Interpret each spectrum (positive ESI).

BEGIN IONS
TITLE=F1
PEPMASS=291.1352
84.045 21 C4H6NO+
85.049 9
86.097 51 C5H12N+
87.101 25
99.045 13 C5H7O2+
120.081 6 C8H10N+
124.076 13 C7H10NO+
144.066 6 C6H10NO3+
145.102 7 C11H13+
146.118 25
147.122 22
157.102 7 C12H13+
159.081 6 C11H11O+
160.112 7 C11H14N+
185.097 6 C13H13O+
199.113 5 C14H15O+
202.124 6 C13H16NO+
203.107 6 C13H15O2+
218.118 5 C13H16NO2+
230.118 7 C14H16NO2+
245.131 25 C14H17N2O2+
246.111 14 C14H16NO3+
259.110 8 C14H15N2O3+
259.144 6
273.123 25 C15H17N2O3+
273.156 9
274.109 31 C15H16NO4+
291.135 100 C15H19N2O4+ precursor
END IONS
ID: Tentative composition C15H19N2O4+. (p = 0.70). It comes off at 4.2 min.

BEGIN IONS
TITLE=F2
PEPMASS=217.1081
55.055 12 C4H7+
83.050 22 C5H7O+
83.086 3
85.066 3
87.045 4 C4H7O2+
89.024 4
89.061 12 C4H9O2+
97.065 3
99.045 3
101.061 18 C5H9O2+
111.045 54 C6H7O2+
113.060 3
126.056 3
127.076 9 C7H11O2+
129.055 36 C6H9O3+
143.086 4
145.102 3
147.066 3
155.071 100 C8H11O3+
156.075 6
157.101 5
171.081 4
171.117 7
173.082 74 C8H13O4+
174.085 4
189.091 4
199.097 7 C10H15O4+
217.108 63 C10H17O5+ precursor
END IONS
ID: Tentatively Lactone G (AA-DEG), O=C1CCCCC(=O)OCCOCCO1 or a related isomer (C10H16O5, [M+H]+). (p = 0.61). It comes off at 4.3 min.
Possible structures for C10H16O5 [M+H]+ (probability): Lactone G (AA-DEG), O=C1CCCCC(=O)OCCOCCO1 (0.36); not listed (0.64)

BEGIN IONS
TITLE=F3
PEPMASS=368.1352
109.066 40 C7H9O+
124.077 44 C7H10NO+
159.081 45 C11H11O+
173.097 48 C12H13O+
175.076 42 C11H11O2+
175.113 39 C12H15O+
177.092 45 C11H13O2+
187.113 40 C13H15O+
189.092 47 C12H13O2+
201.092 45 C13H13O2+
215.108 38 C14H15O2+
217.087 53 C13H13O3+
245.083 37 C14H13O4+
289.114 38
290.104 50 C15H16NO5+
304.121 65 C16H18NO5+
305.106 52 C16H17O6+
308.116 44 C15H18NO6+
317.115 42
318.100 42 C16H16NO6+
322.132 62 C16H20NO6+
335.125 54
336.109 38 C16H18NO7+
349.139 74
350.122 100 C17H20NO7+
350.164 56
351.113 43
351.155 57
END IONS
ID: Tentative composition C17H22NO8+. (p = 0.57). It comes off at 4.2 min.

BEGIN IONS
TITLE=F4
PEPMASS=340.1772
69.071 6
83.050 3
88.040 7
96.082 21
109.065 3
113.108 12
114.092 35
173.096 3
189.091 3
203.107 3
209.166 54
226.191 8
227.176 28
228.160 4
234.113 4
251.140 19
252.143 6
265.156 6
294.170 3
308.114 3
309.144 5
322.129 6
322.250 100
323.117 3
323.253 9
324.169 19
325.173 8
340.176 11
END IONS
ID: Tentative composition C17H26NO6+. This scan alone may not settle the call. It comes off at 4.2 min.

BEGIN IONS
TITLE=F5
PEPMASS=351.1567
119.086 9 C9H11+
150.055 7 C8H8NO2+
187.113 9 C13H15O+
203.106 7 C13H15O2+
213.091 7 C14H13O2+
217.086 8 C13H13O3+
227.107 8 C15H15O2+
246.114 8 C14H16NO3+
259.105 8
273.124 10 C15H17N2O3+
274.108 13 C15H16NO4+
277.119 10 C14H17N2O4+
287.098 8
287.134 7
288.126 11 C16H18NO4+
291.097 9 C14H15N2O5+
291.135 10 C15H19N2O4+
301.119 11 C16H17N2O4+
302.102 8 C16H16NO5+
305.110 8
305.149 11 C16H21N2O4+
306.137 12 C16H20NO5+
319.131 27 C16H19N2O5+
320.116 10 C16H18NO6+
333.106 10
333.145 26 C17H21N2O5+
334.133 23 C17H20NO6+
351.157 100 C17H23N2O6+ precursor
END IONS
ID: Composition C17H23N2O6+; not identified further. This scan alone may not settle the call. (p = 0.91). It comes off at 4.2 min.

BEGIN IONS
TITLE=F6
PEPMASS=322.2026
84.045 4 C4H6NO+
109.066 3 C7H9O+
116.072 5 C5H10NO2+
119.086 4 C9H11+
120.082 17 C8H10N+
124.077 3 C7H10NO+
144.066 6 C6H10NO3+
145.102 3 C11H13+
159.081 4 C11H11O+
173.097 4 C12H13O+
176.093 13 C7H14NO4+
189.090 3 C12H13O2+
194.119 3 C11H16NO2+
217.084 4
231.099 3
245.092 4
259.100 3
263.139 4
273.124 4
276.124 4
277.114 3
291.099 4
291.135 10
304.120 7
304.158 3
305.112 6
305.147 6
322.202 100 C18H28NO4+ precursor
END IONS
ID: Tentative composition C18H28NO4+. (p = 0.77). It comes off at 4.3 min.

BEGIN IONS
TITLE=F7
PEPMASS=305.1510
69.035 4 C4H5O+
93.071 4 C7H9+
101.061 4 C5H9O2+
109.065 4 C7H9O+
119.086 4 C9H11+
123.081 4
124.076 4 C7H10NO+
157.101 5 C12H13+
159.118 4 C12H15+
171.082 3 C12H11O+
171.118 4 C13H15+
173.097 5 C12H13O+
185.096 5 C13H13O+
189.092 4 C12H13O2+
199.076 4 C13H11O2+
199.112 6 C14H15O+
228.103 4 C14H14NO2+
231.104 4 C14H15O3+
245.131 4 C14H17N2O2+
259.100 7 C15H15O4+
259.144 4 C15H19N2O2+
260.131 4 C15H18NO3+
273.125 8 C15H17N2O3+
274.109 4 C15H16NO4+
287.102 7
287.140 20 C16H19N2O3+
288.126 9 C16H18NO4+
305.151 100 C16H21N2O4+ precursor
END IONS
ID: Tentative composition C16H21N2O4+. (p = 0.80). It comes off at 4.2 min.

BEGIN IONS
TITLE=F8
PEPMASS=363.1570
70.066 9 C4H8N+
95.050 7 C6H7O+
105.071 10 C8H9+
109.066 8 C7H9O+
119.087 8 C9H11+
121.066 7 C8H9O+
157.102 8 C12H13+
159.082 7 C11H11O+
159.119 7 C12H15+
169.102 9 C13H13+
177.093 8 C11H13O2+
189.092 7 C12H13O2+
227.109 9 C15H15O2+
239.108 7 C16H15O2+
257.083 7 C15H13O4+
258.117 7
287.140 13 C16H19N2O3+
289.118 7 C15H17N2O4+
299.132 11
303.135 11 C16H19N2O4+
317.106 9 C17H17O6+
317.142 11
318.138 10 C17H20NO5+
319.165 7 C17H23N2O4+
331.129 18 C17H19N2O5+
345.144 29 C18H21N2O5+
346.134 15 C18H20NO6+
363.157 100 C18H23N2O6+ precursor
END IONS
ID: Tentative composition C18H23N2O6+. This scan alone may not settle the call. (p = 0.62). It comes off at 4.3 min.

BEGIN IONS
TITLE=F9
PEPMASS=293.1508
119.086 3 C9H11+
124.076 6 C7H10NO+
131.086 4 C10H11+
159.081 4 C11H11O+
159.117 4 C12H15+
163.087 14 C9H11N2O+
173.097 4 C12H13O+
187.075 4 C12H11O2+
202.087 6 C12H12NO2+
204.138 4 C13H18NO+
216.103 6 C13H14NO2+
230.081 4 C13H12NO3+
230.119 4 C14H16NO2+
233.128 5 C13H17N2O2+
234.113 7 C13H16NO3+
244.098 4 C14H14NO3+
247.099 5 C14H15O4+
247.148 5 C14H19N2O2+
248.129 9 C14H18NO3+
261.124 9 C14H17N2O3+
262.108 30 C14H16NO4+
274.107 7
275.104 5
275.139 14 C15H19N2O3+
276.088 4
276.124 13 C15H18NO4+
276.158 7
293.151 100 C15H21N2O4+ precursor
END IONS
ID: Ion C15H21N2O4+, likely [M+H]+ of C15H20N2O4; structure open. (p = 0.85). It comes off at 4.2 min.
Possible structures for C15H20N2O4 [M+H]+ (probability): Epiderstatin, CC1CC(C)C(O)=NC1=CC(=O)CC1CC(=O)N=C(O)C1 (0.14); Bripiodionen, CC(C)C1OC(=C2C(=O)C(CC(N)=O)N=C2O)C=CC1C (0.10); not listed (0.76)

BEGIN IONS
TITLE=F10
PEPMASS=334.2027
105.071 1 C8H9+
119.086 1 C9H11+
120.082 1 C8H10N+
124.113 2 C8H14N+
133.065 1 C9H9O+
157.102 1 C12H13+
159.080 1 C11H11O+
169.102 1 C13H13+
173.097 1 C12H13O+
176.144 4 C12H18N+
182.119 1 C10H16NO2+
183.118 1 C14H15+
187.076 1 C12H11O2+
190.160 1 C13H20N+
201.092 1 C13H13O2+
229.122 1 C15H17O2+
243.103 1
275.138 1
289.113 1
290.213 1 C18H28NO2+
303.099 1
303.135 3
316.127 1
316.192 8 C19H26NO3+
317.113 2
317.151 2
317.194 2
334.203 100 C19H28NO4+ precursor
END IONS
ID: Tentative composition C19H28NO4+. (p = 0.78). It comes off at 4.3 min.

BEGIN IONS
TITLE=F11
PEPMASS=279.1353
57.071 9 C4H9+
86.097 26 C5H12N+
119.086 7 C9H11+
120.081 75 C8H10N+
124.077 8 C7H10NO+
133.102 7
136.062 9 C4H10NO4+
145.102 7 C11H13+
149.024 44 C8H5O3+
159.081 7 C11H11O+
161.097 7 C11H13O+
173.097 11 C12H13O+
175.075 7 C11H11O2+
188.057 21
188.107 11 C12H14NO+
189.092 7 C12H13O2+
219.114 7 C12H15N2O2+
220.102 7
234.113 18 C13H16NO3+
246.113 8
247.109 18 C13H15N2O3+
247.144 11
248.093 11 C13H14NO4+
261.124 19 C14H17N2O3+
261.159 11
262.108 14 C14H16NO4+
262.145 25
279.135 100 C14H19N2O4+ precursor
END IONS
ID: Tentative composition C14H19N2O4+. This scan alone may not settle the call. (p = 0.68). It comes off at 4.2 min.

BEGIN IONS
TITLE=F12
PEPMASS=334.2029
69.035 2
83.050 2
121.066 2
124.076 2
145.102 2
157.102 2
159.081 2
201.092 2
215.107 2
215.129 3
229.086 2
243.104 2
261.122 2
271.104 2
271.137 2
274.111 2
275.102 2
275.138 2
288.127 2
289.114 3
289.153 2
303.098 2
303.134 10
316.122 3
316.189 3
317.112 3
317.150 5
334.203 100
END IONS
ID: Composition C19H28NO4+; not identified further. This scan alone may not settle the call. It comes off at 4.1 min.

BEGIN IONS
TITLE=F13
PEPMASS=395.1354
83.050 25 C5H7O+
95.050 27 C6H7O+
109.066 23 C7H9O+
136.077 28
163.076 25 C10H11O2+
196.098 25
201.091 27 C13H13O2+
215.108 25 C14H15O2+
217.088 27 C13H13O3+
227.108 24 C15H15O2+
229.087 30 C14H13O3+
239.107 28 C16H15O2+
243.103 31 C15H15O3+
271.097 33 C16H15O4+
313.109 28 C18H17O5+
317.108 49
318.100 27
331.121 39 C18H19O6+
335.123 26
349.137 53
350.127 27
359.116 33 C19H19O7+
363.116 51
377.129 83 C19H21O8+
377.172 26
378.114 50
378.159 34
395.134 100 C19H23O9+ precursor
END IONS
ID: Ion C19H23O9+, likely [M+H]+ of C19H22O9; structure open. This scan alone may not settle the call. (p = 0.85). It comes off at 4.2 min.

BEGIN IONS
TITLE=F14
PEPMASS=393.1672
70.066 10 C4H8N+
95.050 10 C6H7O+
109.066 9 C7H9O+
111.045 9 C6H7O2+
119.087 10 C9H11+
173.097 11 C12H13O+
187.076 8 C12H11O2+
199.077 8 C13H11O2+
201.091 8 C13H13O2+
215.108 9 C14H15O2+
227.108 11 C15H15O2+
243.103 8 C15H15O3+
255.103 12 C16H15O3+
301.111 9 C17H17O5+
319.130 9 C16H19N2O5+
329.106 13 C18H17O6+
329.145 12
333.145 13 C17H21N2O5+
347.156 11
348.110 8 C17H18NO7+
357.140 8
361.142 16 C18H21N2O6+
374.126 8
375.116 17
375.158 32 C19H23N2O6+
375.198 10
376.141 15 C19H22NO7+
393.167 100 C19H25N2O7+ precursor
END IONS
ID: Tentative composition C19H25N2O7+. This scan alone may not settle the call. (p = 0.76). It comes off at 4.2 min.

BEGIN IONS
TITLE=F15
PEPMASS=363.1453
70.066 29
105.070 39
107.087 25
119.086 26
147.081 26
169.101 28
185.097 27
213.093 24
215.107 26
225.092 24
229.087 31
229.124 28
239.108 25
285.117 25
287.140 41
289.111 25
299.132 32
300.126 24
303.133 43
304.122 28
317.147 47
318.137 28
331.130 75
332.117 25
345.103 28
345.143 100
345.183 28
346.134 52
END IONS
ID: Precursor loses CH2O2 + H2O to 299.132. Fragments with one fitting formula: 107.087 C8H11+, 70.066 C4H8N+. It comes off at 4.3 min.

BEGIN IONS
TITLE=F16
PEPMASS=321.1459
59.061 13 C2H7N2+
108.045 9 C6H6NO+
119.087 7 C9H11+
122.061 6 C7H8NO+
145.102 6 C11H13+
147.081 6 C10H11O+
159.082 6 C11H11O+
173.096 7 C12H13O+
182.082 13 C9H12NO3+
187.076 8 C12H11O2+
187.112 7 C13H15O+
215.069 7
215.109 7 C14H15O2+
229.088 7 C14H13O3+
229.124 6 C15H17O2+
243.105 6 C15H15O3+
244.096 7 C14H14NO3+
257.118 7
261.126 10 C14H17N2O3+
262.110 6 C14H16NO4+
275.093 7 C15H15O5+
275.134 7
276.124 10 C15H18NO4+
289.120 18 C15H17N2O4+
303.134 19 C16H19N2O4+
304.121 21 C16H18NO5+
304.159 8
321.147 100 C16H21N2O5+ precursor
END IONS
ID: Tentative composition C16H21N2O5+. This scan alone may not settle the call. (p = 0.56). It comes off at 4.3 min.

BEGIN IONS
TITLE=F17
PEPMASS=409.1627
86.097 15 C5H12N+
95.050 15 C6H7O+
98.061 15 C5H8NO+
120.082 15 C8H10N+
136.077 16 C8H10NO+
159.081 16 C11H11O+
185.098 17 C13H13O+
215.109 16 C14H15O2+
227.109 19 C15H15O2+
257.117 15
286.110 15 C16H16NO4+
288.126 18 C16H18NO4+
303.127 18 C17H19O5+
317.105 16 C17H17O6+
327.126 15
331.129 19 C17H19N2O5+
332.116 15 C17H18NO6+
345.100 16 C18H17O7+
345.140 17
346.131 21 C18H20NO6+
349.140 15 C17H21N2O6+
363.152 17 C18H23N2O6+
373.135 15
377.094 15
377.138 22 C18H21N2O7+
391.149 56 C19H23N2O7+
392.133 31 C19H22NO8+
409.161 100 C19H25N2O8+ precursor
END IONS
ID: Tentative composition C19H25N2O8+. Another ion of the same compound would help confirm this. (p = 0.56). It comes off at 4.2 min.

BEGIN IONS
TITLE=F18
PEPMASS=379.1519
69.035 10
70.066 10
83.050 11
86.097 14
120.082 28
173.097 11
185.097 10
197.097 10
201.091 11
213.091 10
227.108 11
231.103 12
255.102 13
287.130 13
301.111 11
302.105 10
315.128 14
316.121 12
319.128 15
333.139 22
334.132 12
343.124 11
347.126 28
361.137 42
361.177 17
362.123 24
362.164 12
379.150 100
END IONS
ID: Precursor loses NH3 to 362.123, CH4O to 347.126, CH3NO to 334.132. Ranked ion formulas (unconfirmed): C18H23N2O7+ (score 0.87, explains 80%). Top candidate: [M+H]+ of C18H22N2O7. If C18H23N2O7+: fragment formulas: 362.123 C18H20NO7+, 361.137 C18H21N2O6+, 347.126 C17H19N2O6+, 334.132 C17H20NO6+, 319.128 C16H19N2O5+, 316.121 C17H18NO5+, 302.105 C16H16NO5+, 301.111 C17H17O5+, 287.130 C17H19O4+, 255.102 C16H15O3+, 231.103 C14H15O3+, 227.108 C15H15O2+, 213.091 C14H13O2+, 201.091 C13H13O2+, 197.097 C14H13O+, 185.097 C13H13O+, 173.097 C12H13O+, 120.082 C8H10N+, 86.097 C5H12N+, 83.050 C5H7O+, 70.066 C4H8N+, 69.035 C4H5O+. It comes off at 4.1 min.

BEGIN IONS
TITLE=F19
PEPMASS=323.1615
116.071 11 C5H10NO2+
119.086 9 C9H11+
120.082 34 C8H10N+
124.077 10 C7H10NO+
144.066 9 C6H10NO3+
145.102 11 C11H13+
173.097 11 C12H13O+
175.076 12 C11H11O2+
176.093 24 C7H14NO4+
189.091 11 C12H13O2+
201.092 9 C13H13O2+
203.107 11 C13H15O2+
217.085 14
246.114 12 C14H16NO3+
260.092 11 C14H14NO4+
263.140 14 C14H19N2O3+
273.125 12 C15H17N2O3+
277.113 11
278.104 14 C14H16NO5+
278.137 12 C15H20NO4+
291.099 10
291.135 36 C15H19N2O4+
292.083 10
305.111 20
305.150 25 C16H21N2O4+
306.099 17
306.135 25 C16H20NO5+
323.161 100 C16H23N2O5+ precursor
END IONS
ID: Ion C16H23N2O5+, likely [M+H]+ of C16H22N2O5; structure open. (p = 0.80). It comes off at 4.3 min.

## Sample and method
Listed for the study as a whole: Synechococcus, environmental samples
Mass spectrometer: Q Exactive
Method: Pos mode, MS2
Data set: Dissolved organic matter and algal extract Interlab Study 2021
Keywords: Marine water, Phytoplankton
Repository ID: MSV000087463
